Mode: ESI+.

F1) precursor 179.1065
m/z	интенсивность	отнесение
55.055	24	C4H7+ (loss of C7H8O2)
80.050	100
83.049	9	C5H7O+ (loss of C6H8O)
91.054	16	C7H7+ (loss of C4H8O2)
101.059	35	C5H9O2+ (loss of C6H6)
119.049	20	C8H7O+ (loss of C3H8O)
119.085	24	C9H11+ (loss of C2H4O2)
133.101	17	C10H13+ (loss of CH2O2)
161.096	17	C11H13O+ (loss of H2O)
179.106	61	precursor
Annotation: C11H15O2+; most likely C11H14O2 as [M+H]+. No structure assigned. Eluted at 2.4 min.

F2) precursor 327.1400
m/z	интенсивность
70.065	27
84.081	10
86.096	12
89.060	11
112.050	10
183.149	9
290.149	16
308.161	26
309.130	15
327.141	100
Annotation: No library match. No formula scored well. Mass differences fit H2O to 309.130. Fragments with one fitting formula: 112.050 C4H6N3O+, 89.060 C4H9O2+, 86.096 C5H12N+, 84.081 C5H10N+, 70.065 C4H8N+. Eluted at 2.4 min.

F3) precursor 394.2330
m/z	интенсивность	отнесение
72.081	38	C4H10N+
84.081	6	C5H10N+
86.096	100	C5H12N+
120.080	5	C8H10N+
136.075	6	C8H10NO+
182.080	4
185.165	80	C10H21N2O+
186.168	5
213.161	28
234.111	7	C13H16NO3+ (loss of C7H16N2O2)
Annotation: [M+H]+ of C20H31N3O5; a weak lead is Leu-Val-Tyr, CC(C)CC(N)C(=O)NC(C(=O)NC(Cc1ccc(O)cc1)C(=O)O)C(C)C or something close to it. Class: Polypeptides. Eluted at 2.4 min.
Structure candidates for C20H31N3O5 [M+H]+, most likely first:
- Leu-Val-Tyr, CC(C)CC(N)C(=O)NC(C(=O)NC(Cc1ccc(O)cc1)C(=O)O)C(C)C (0.41)
- Ile-Val-Tyr, CCC(C)C(N)C(=O)NC(C(=O)NC(Cc1ccc(O)cc1)C(=O)O)C(C)C (0.12)
- not listed (0.47)

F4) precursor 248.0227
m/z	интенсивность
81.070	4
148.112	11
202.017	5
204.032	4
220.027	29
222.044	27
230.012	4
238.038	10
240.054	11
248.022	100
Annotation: Probably not a sample metabolite as such: calcium adduct ion, CaC10H10NO4+. Eluted at 2.4 min.

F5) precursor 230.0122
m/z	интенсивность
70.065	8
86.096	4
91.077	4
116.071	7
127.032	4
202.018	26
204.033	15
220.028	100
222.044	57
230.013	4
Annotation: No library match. No formula scored well. Mass differences fit CO to 202.018. Eluted at 2.4 min.

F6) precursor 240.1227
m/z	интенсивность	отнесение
69.070	4	C5H9+ (loss of C7H9NO4)
77.923	4
98.999	4
126.055	30	C6H8NO2+ (loss of C6H10O2)
194.117	51	C11H16NO2+ (loss of CH2O2)
240.122	100	precursor
Annotation: C12H18NO4+; most likely C12H17NO4 as [M+H]+. No structure assigned. Eluted at 2.4 min.

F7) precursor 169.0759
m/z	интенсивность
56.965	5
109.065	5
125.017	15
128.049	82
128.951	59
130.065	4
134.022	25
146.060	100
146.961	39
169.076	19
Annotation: Probably not a sample metabolite as such: calcium adduct ion, CaC5H13N4+. Eluted at 2.4 min.

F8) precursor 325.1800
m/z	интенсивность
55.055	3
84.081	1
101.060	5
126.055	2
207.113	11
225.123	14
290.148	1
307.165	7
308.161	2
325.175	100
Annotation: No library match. No formula scored well. Fragments with one fitting formula: 101.060 C5H9O2+, 84.081 C5H10N+, 55.055 C4H7+. Eluted at 2.4 min.

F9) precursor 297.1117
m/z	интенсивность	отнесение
84.081	8
86.097	7
93.103	5
123.044	100	C7H7O2+ (loss of C11H10O2)
124.040	14
137.060	9	C8H9O2+ (loss of C10H8O2)
149.060	13	C9H9O2+ (loss of C9H8O2)
187.076	11	C12H11O2+ (loss of C6H6O2)
188.081	8
Annotation: C18H17O4+; most likely C18H16O4 as [M+H]+. No structure assigned. Eluted at 2.4 min.
Structure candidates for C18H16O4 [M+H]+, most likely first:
- 5,6,6a,7-tetrahydrobenzo[a]anthracene-3,4,9,10-tetrol, Oc1cc2c(cc1O)CC1CCc3c(ccc(O)c3O)C1=C2 (0.40)
- 5,6,11,12-tetrahydrotetracene-1,4,7,10-tetrol, Oc1ccc(O)c2c1CC1=C(C2)Cc2c(O)ccc(O)c2C1 (0.05)
- not listed (0.55)

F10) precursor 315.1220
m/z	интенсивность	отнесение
70.065	4
84.081	5
123.044	100	C7H7O2+ (loss of C11H12O3)
137.059	24	C8H9O2+ (loss of C10H10O3)
149.059	14	C9H9O2+ (loss of C9H10O3)
161.060	6	C10H9O2+ (loss of C8H10O3)
174.068	4
175.075	7	C11H11O2+ (loss of C7H8O3)
187.075	11	C12H11O2+ (loss of C6H8O3)
297.111	36	C18H17O4+ (loss of H2O)
Annotation: C18H19O5+; most likely C18H18O5 as [M+H]+. No structure assigned. Eluted at 2.4 min.

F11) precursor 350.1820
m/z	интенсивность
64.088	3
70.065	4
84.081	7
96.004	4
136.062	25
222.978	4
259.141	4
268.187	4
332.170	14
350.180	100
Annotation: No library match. Ranked ion formulas (unconfirmed): C16H24N5O4+ 0.82. Top candidate: [M+H]+ of C16H23N5O4. Assuming C16H24N5O4+: peaks explained: 332.170 C16H22N5O3+, 259.141 C10H19N4O4+, 136.062 C5H6N5+, 84.081 C5H10N+, 70.065 C4H8N+. Eluted at 2.4 min.

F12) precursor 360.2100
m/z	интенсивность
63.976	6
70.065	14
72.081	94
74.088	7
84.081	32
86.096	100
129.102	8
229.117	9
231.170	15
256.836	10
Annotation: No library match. Ranked ion formulas (unconfirmed): C20H30N3OS+ 0.46. Fragments with one fitting formula: 129.102 C6H13N2O+, 86.096 C5H12N+, 84.081 C5H10N+, 72.081 C4H10N+, 70.065 C4H8N+. Eluted at 2.4 min.

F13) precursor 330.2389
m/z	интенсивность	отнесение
70.066	7	C4H8N+
72.081	41	C4H10N+
84.081	8	C5H10N+
86.096	100	C5H12N+
129.054	5	C6H9O3+
185.165	61	C10H21N2O+ (loss of C6H11NO3)
213.160	12	C11H21N2O2+ (loss of C5H11NO2)
231.887	6
301.935	6
Annotation: C16H32N3O4+; most likely C16H31N3O4 as [M+H]+. No structure assigned. Eluted at 2.4 min.
Structure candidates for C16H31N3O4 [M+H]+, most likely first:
- Leu-Val-Val, CC(C)CC(N)C(=O)NC(C(=O)NC(C(=O)O)C(C)C)C(C)C (0.11)
- Ile-Val-Val, CCC(C)C(N)C(=O)NC(C(=O)NC(C(=O)O)C(C)C)C(C)C (0.05)
- Val-Ile-Val, CCC(C)C(NC(=O)C(N)C(C)C)C(=O)NC(C(=O)O)C(C)C (0.05)
- Val-Leu-Val, CC(C)CC(NC(=O)C(N)C(C)C)C(=O)NC(C(=O)O)C(C)C (0.03)
- not listed (0.76)

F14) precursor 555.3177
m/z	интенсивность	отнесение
99.091	3
100.076	100	C5H10NO+
155.117	17	C8H15N2O+
171.150	9	C9H19N2O+
225.091	11	C15H13O2+
421.215	3
439.223	2
537.306	22	C30H41N4O5+ (loss of H2O)
538.309	3
555.319	32	precursor
Annotation: Best ion formula, uncertain: C30H43N4O6+. This scan alone may not settle the call. Eluted at 2.5 min.

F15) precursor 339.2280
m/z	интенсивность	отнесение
84.081	45	C5H10N+
130.086	11	C6H12NO2+
192.138	6	C12H18NO+ (loss of C6H13NO3)
210.148	12	C12H20NO2+ (loss of C6H11NO2)
258.185	15	C17H24NO+ (loss of CH7NO3)
275.212	18	C17H27N2O+ (loss of CH2O2 + H2O)
276.195	100	C17H26NO2+ (loss of CH5NO2)
277.199	5
321.218	25	C18H29N2O3+ (loss of H2O)
339.228	100	precursor
Annotation: Best ion formula, uncertain: C18H31N2O4+. Eluted at 2.5 min.
Structure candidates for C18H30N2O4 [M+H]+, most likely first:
- NC(CCCCn1cccc1CCCCCCCC(=O)O)C(=O)O (in silico) (0.16)
- not listed (0.84)

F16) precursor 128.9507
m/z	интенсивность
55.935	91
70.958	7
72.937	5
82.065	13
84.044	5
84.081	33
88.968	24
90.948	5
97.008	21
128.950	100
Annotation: Reads as inorganic or metal-containing ion. Eluted at 2.5 min.

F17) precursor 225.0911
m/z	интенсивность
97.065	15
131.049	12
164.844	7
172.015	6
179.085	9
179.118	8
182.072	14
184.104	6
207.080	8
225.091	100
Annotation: C15H13O2+; most likely C15H12O2 as [M+H]+. No structure assigned. Eluted at 2.5 min.

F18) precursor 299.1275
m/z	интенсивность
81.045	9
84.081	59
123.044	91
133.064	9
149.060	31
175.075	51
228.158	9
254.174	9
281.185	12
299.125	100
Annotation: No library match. No formula scored well. Fragments with one fitting formula: 123.044 C7H7O2+, 84.081 C5H10N+, 81.045 C4H5N2+. Eluted at 2.5 min.

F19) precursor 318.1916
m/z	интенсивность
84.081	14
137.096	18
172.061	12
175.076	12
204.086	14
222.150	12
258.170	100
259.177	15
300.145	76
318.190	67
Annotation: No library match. No formula scored well. Mass differences fit C2H4O2 to 258.170. Fragments with one fitting formula: 172.061 C8H6N5+, 137.096 C9H13O+, 84.081 C5H10N+. Eluted at 2.5 min.

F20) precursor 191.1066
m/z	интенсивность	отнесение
95.049	22	C6H7O+ (loss of C6H8O)
131.085	42	C10H11+ (loss of C2H4O2)
145.065	25	C10H9O+ (loss of C2H6O)
145.101	41	C11H13+ (loss of CH2O2)
146.060	68
155.085	38	C12H11+ (loss of 2 H2O)
163.076	27	C10H11O2+ (loss of C2H4)
163.112	24	C11H15O+ (loss of CO)
173.096	57	C12H13O+ (loss of H2O)
191.106	100	precursor
Annotation: The ion is C12H15O2+. Eluted at 2.5 min.

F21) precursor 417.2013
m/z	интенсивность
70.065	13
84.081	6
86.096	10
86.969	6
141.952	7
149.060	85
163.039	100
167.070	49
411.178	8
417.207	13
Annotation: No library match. Ranked ion formulas (unconfirmed): C22H29N2O6+ 0.72. Top candidate: [M+H]+ of C22H28N2O6. Assuming C22H29N2O6+: fragments: 167.070 C9H11O3+, 163.039 C9H7O3+, 149.060 C9H9O2+, 86.096 C5H12N+, 84.081 C5H10N+, 70.065 C4H8N+. Eluted at 2.5 min.

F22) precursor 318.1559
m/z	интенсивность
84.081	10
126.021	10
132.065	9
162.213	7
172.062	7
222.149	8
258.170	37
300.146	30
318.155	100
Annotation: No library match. No formula scored well. Mass differences fit H2O to 300.146. Fragments with one fitting formula: 132.065 C5H10NO3+, 84.081 C5H10N+. Eluted at 2.5 min.

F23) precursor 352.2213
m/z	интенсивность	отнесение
70.065	5	C4H8N+
84.081	14	C5H10N+
86.096	5	C5H12N+
112.112	7	C7H14N+
150.052	4	C6H9NNaO2+
154.084	4	C6H13NNaO2+ (loss of C10H18N2O2)
228.106	4
239.137	36	C10H20N2NaO3+ (loss of C6H11NO)
305.196	6
352.221	100	precursor
Annotation: Best ion formula, uncertain: C16H31N3NaO4+. Eluted at 2.5 min.

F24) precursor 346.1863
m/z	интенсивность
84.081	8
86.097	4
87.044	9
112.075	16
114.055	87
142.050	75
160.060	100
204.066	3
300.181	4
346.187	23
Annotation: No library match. No formula scored well. Fragments with one fitting formula: 160.060 C6H10NO4+, 142.050 C6H8NO3+, 114.055 C5H8NO2+, 112.075 C6H10NO+, 87.044 C4H7O2+, 84.081 C5H10N+. Eluted at 2.6 min.

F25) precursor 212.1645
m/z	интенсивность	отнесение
51.894	4
70.065	43	C4H8N+ (loss of C8H14O2)
72.081	9	C4H10N+ (loss of C8H12O2)
84.081	7	C5H10N+ (loss of C7H12O2)
86.096	15	C5H12N+ (loss of C7H10O2)
97.065	10	C6H9O+ (loss of C6H13NO)
100.076	13	C5H10NO+ (loss of C7H12O)
124.075	11	C7H10NO+ (loss of C5H12O)
166.086	11
212.164	100	precursor
Annotation: Best ion formula, uncertain: C12H22NO2+. Eluted at 2.6 min.

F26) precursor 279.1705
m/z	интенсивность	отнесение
70.066	4
72.081	5	C4H10N+
84.081	9	C5H10N+ (loss of C10H13NO3)
86.096	100	C5H12N+ (loss of C10H11NO3)
98.939	4
120.081	19	C8H10N+ (loss of C7H13NO3)
124.087	6
166.087	4
262.145	7
279.170	16	precursor
Annotation: Likely H-Leu-Phe-OH, CC(C)CC(N)C(=O)NC(Cc1ccccc1)C(=O)O or a close isomer (C15H22N2O3, [M+H]+). Class: Carboxylic acids and derivatives. Eluted at 2.6 min.
Structure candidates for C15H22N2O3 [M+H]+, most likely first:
- H-Leu-Phe-OH, CC(C)CC(N)C(=O)NC(Cc1ccccc1)C(=O)O (0.29)
- H-Ile-Phe, CCC(C)C(N)C(=O)NC(Cc1ccccc1)C(=O)O (0.06)
- not listed (0.65)

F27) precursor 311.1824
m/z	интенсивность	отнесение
134.096	1
197.129	1
263.161	10	C14H24NaO3+ (loss of CH4O2)
265.178	1	C14H26NaO3+ (loss of CH2O2)
293.109	1
293.140	1
293.172	15	C15H26NaO4+ (loss of H2O)
294.173	1
311.182	100	precursor
Annotation: Best ion formula, uncertain: C15H28NaO5+. Eluted at 2.6 min.

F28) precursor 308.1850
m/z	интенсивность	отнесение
55.055	7	C4H7+
83.049	3	C5H7O+
84.081	2	C5H10N+
101.060	12	C5H9O2+
146.063	1
190.122	24	C12H16NO+ (loss of C5H10O3)
191.126	1
208.133	22	C12H18NO2+ (loss of C5H8O2)
209.136	1
308.185	100	precursor
Annotation: Best ion formula, uncertain: C17H26NO4+. Eluted at 2.6 min.

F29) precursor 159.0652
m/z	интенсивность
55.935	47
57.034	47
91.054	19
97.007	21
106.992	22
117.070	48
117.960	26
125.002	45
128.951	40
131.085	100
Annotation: Best ion formula, uncertain: C7H11O4+. This scan alone may not settle the call. Eluted at 2.6 min.

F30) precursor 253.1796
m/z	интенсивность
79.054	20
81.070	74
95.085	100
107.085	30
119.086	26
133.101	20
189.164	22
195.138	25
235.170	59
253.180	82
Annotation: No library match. No formula scored well. Mass differences fit H2O to 235.170, CH2O2 + H2O to 189.164. Fragments with one fitting formula: 133.101 C10H13+, 119.086 C9H11+, 107.085 C8H11+, 95.085 C7H11+, 81.070 C6H9+, 79.054 C6H7+. Eluted at 2.6 min.

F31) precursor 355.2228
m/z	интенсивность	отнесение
82.065	74	C5H8N+
84.081	100	C5H10N+
98.060	11	C5H8NO+
130.086	31	C6H12NO2+
274.179	6	C17H24NO2+ (loss of CH7NO3)
291.205	14	C17H27N2O2+ (loss of CH2O2 + H2O)
304.042	7
309.217	31	C17H29N2O3+ (loss of CH2O2)
336.179	8
355.221	66	precursor
Annotation: Best ion formula, uncertain: C18H31N2O5+. This scan alone may not settle the call. Eluted at 2.6 min.

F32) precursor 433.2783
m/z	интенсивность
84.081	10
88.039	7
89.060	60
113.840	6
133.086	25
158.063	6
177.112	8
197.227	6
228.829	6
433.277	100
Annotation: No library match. No formula scored well. Fragments with one fitting formula: 133.086 C6H13O3+, 89.060 C4H9O2+, 88.039 C3H6NO2+, 84.081 C5H10N+. Eluted at 2.6 min.

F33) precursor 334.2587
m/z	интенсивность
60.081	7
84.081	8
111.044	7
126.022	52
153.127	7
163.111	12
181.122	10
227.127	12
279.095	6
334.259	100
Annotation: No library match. No formula scored well. Fragments with one fitting formula: 111.044 C6H7O2+, 84.081 C5H10N+, 60.081 C3H10N+. Eluted at 2.6 min.

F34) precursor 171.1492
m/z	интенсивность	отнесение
72.045	62	C3H6NO+ (loss of C6H13N)
86.096	11	C5H12N+ (loss of C4H7NO)
89.071	95	C3H9N2O+ (loss of C6H10)
107.951	19
125.961	10
130.966	32
143.085	11
148.977	73
154.123	9	C9H16NO+ (loss of NH3)
171.149	100	precursor
Annotation: [M+H]+ of C9H18N2O; best candidate, uncertain: 3-Cyclohexyl-1,1-dimethylurea, CN(C)C(=O)NC1CCCCC1. Eluted at 2.6 min.
Structure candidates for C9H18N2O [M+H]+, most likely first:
- 3-Cyclohexyl-1,1-dimethylurea, CN(C)C(=O)NC1CCCCC1 (0.58)
- not listed (0.42)

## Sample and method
Sample origin: Mus musculus
MS platform: Q Exactive
Strain: C57BL/6N
Sleep: sleep deprivation
Method: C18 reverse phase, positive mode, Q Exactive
Material: stool
Treatment: BBS (control)
Time: necropsy
Extract: methanol-water (1:1)
Latitude and longitude as deposited: 42.06 N, 87.67 W
Project: ONR Primary - Stool
Accession: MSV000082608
